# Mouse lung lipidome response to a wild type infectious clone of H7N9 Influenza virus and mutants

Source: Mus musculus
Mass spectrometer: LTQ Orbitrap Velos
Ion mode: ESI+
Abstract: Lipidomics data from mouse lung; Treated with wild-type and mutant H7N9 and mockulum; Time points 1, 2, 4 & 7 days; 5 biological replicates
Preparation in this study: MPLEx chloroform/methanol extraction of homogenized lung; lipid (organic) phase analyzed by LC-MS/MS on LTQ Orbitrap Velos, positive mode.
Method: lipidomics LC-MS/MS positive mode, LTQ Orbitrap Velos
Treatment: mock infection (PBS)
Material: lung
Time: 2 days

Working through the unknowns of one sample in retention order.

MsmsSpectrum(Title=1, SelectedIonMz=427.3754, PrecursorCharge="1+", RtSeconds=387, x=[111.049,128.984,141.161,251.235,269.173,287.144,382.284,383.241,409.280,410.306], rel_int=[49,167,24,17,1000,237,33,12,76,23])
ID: The ion is C26H51O4+. This scan alone may not settle the call. Some main peaks are unassigned, so the spectrum may be mixed.

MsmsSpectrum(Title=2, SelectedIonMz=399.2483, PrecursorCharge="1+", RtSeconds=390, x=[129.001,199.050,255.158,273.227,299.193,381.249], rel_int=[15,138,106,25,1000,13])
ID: The ion is C18H40O7P+. This scan alone may not settle the call. Some main peaks are unassigned, so the spectrum may be mixed.

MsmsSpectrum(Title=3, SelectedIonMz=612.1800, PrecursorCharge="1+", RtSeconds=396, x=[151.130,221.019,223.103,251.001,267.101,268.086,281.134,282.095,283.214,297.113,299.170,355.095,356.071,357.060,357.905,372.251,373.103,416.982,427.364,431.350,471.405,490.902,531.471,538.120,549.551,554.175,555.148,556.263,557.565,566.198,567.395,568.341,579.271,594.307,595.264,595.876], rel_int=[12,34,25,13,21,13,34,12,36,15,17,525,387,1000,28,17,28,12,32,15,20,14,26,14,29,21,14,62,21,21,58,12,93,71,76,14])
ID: Likely siloxane background ion. This scan alone may not settle the call.
